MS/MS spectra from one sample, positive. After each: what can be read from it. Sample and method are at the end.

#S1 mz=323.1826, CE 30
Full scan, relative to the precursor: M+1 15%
**+++ over 20%** 60.0559 127.0866 [C6H11N2O+ (loss of C8H12N4O2)] 264.1343 [C13H18N3O3+ (loss of CH5N3)]
**++ 5 to 20%** 58.0654 [C3H8N+] 238.1549 [C12H20N3O2+ (loss of C2H3N3O)] 323.1825 [precursor]
**+ up to 5%** 219.0762 [C11H11N2O3+ (loss of C3H12N4)]
Tentative composition C14H23N6O3+. Elutes at 1.4 min.

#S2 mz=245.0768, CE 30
**+++ over 20%** 58.0654 [C3H8N+ (loss of C6H5NO6)] 60.0810 [C3H10N+ (loss of C6H3NO6)] 70.0652 [C4H8N+ (loss of C5H5NO6)] 100.0759 [C5H10NO+ (loss of C4H3NO5)] 113.0345 [C4H5N2O2+ (loss of C5H8O4)] 114.0549 [C5H8NO2+ (loss of C4H5NO4)] 116.0706 [C5H10NO2+ (loss of C4H3NO4)] 140.0708 [C7H10NO2+ (loss of C2H3NO4)] 158.0811 [C7H12NO3+ (loss of C2HNO3)] 227.1026
**++ 5 to 20%** 84.0449 [C4H6NO+ (loss of C5H7NO5)] 84.0812 [C5H10N+ (loss of C4H3NO6)] 215.1391
C9H13N2O6+; most likely C9H12N2O6 as [M+H]+. No structure assigned. The spectrum may be mixed. Elutes at 1.4 min.

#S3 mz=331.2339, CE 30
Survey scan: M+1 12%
**+++ over 20%** 84.0812 [C5H10N+] 86.0969 [C5H12N+] 130.0863 [C6H12NO2+] 147.1129 [C6H15N2O2+ (loss of C9H16N2O2)] 157.1337 [C8H17N2O+ (loss of C7H14N2O3)] 331.2339 [precursor]
**++ 5 to 20%** 70.0652 [C4H8N+] 114.0661 [C4H8N3O+] 129.1022 [C6H13N2O+] 185.1287 [C9H17N2O2+ (loss of C6H14N2O2)] 260.1970 [C12H26N3O3+ (loss of C3H5NO)]
**+ up to 5%** 60.0446 [C2H6NO+] 72.0809 [C4H10N+] 84.0446 [C4H6NO+] 116.0706 [C5H10NO2+] 174.0874 [C6H12N3O3+ (loss of C9H19NO)] 178.0723 187.1077 [C8H15N2O3+ (loss of C7H16N2O)] 206.0672 216.0969 236.0553 313.1463
Tentatively alanylisoleucyllysine, CCC(C)C(NC(=O)C(C)N)C(=O)NC(CCCCN)C(=O)O or a related isomer (C15H30N4O4, [M+H]+). Elutes at 1.4 min.
Ranked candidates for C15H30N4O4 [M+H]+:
alanylisoleucyllysine, CCC(C)C(NC(=O)C(C)N)C(=O)NC(CCCCN)C(=O)O 8%
alanylleucyllysine, CC(C)CC(NC(=O)C(C)N)C(=O)NC(CCCCN)C(=O)O 6%
not listed 86%

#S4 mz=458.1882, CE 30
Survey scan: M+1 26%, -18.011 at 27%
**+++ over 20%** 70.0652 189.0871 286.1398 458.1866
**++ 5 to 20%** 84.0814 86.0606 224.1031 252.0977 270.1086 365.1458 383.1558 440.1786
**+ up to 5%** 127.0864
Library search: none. No confident formula. Small ions: 86.0606 C4H8NO+, 70.0652 C4H8N+. Elutes at 1.4 min.

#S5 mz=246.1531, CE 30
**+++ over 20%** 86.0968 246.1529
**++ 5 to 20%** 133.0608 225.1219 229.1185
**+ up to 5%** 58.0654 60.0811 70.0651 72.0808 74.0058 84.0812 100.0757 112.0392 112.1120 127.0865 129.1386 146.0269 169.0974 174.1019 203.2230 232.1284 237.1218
The ion is C11H21N2O4+. Likely class: Carboxylic acids and derivatives. The selected precursor is its M+1 isotope peak. The spectrum may be mixed. Elutes at 1.4 min.

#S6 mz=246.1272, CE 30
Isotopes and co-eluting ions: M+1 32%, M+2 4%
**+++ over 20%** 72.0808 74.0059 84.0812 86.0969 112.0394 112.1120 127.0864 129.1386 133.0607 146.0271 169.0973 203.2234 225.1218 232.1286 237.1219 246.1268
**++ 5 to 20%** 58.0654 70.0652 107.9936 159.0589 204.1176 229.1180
Likely multiply charged ion. This ion alone may not settle the call. Elutes at 1.4 min.

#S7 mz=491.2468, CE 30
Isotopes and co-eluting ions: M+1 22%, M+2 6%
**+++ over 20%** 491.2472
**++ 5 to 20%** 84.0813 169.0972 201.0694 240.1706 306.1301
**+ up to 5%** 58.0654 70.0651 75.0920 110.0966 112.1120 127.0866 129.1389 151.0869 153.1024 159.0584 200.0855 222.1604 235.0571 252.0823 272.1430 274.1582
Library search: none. No confident formula. Small ions: 169.0972 C8H13N2O2+, 153.1024 C8H13N2O+, 151.0869 C8H11N2O+, 129.1389 C7H17N2+, 127.0866 C6H11N2O+, 112.1120 C7H14N+, 110.0966 C7H12N+, 84.0813 C5H10N+, 75.0920 C3H11N2+, 70.0651 C4H8N+, 58.0654 C3H8N+. Elutes at 1.4 min.

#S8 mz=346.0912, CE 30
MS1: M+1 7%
**+++ over 20%** 136.0619 [C5H6N5+]
**++ 5 to 20%** 81.0340 [C5H5O+] 116.0705 [C5H10NO2+]
C11H17N5O6P+; most likely C11H16N5O6P as [M+H]+. No structure assigned. Likely class: Purine nucleotides. This scan alone may not settle the call. Elutes at 1.4 min.
Ranked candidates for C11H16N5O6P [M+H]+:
COP(=O)(O)OCC1OC(n2cnc3c(N)ncnc32)CC1O 12%
COC1CC(n2cnc3c(N)ncnc32)OC1COP(=O)(O)O 12%
not listed 76%

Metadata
Acquired on: Thermo Q Exactive Orbitrap
Run type: pooled QC
Sample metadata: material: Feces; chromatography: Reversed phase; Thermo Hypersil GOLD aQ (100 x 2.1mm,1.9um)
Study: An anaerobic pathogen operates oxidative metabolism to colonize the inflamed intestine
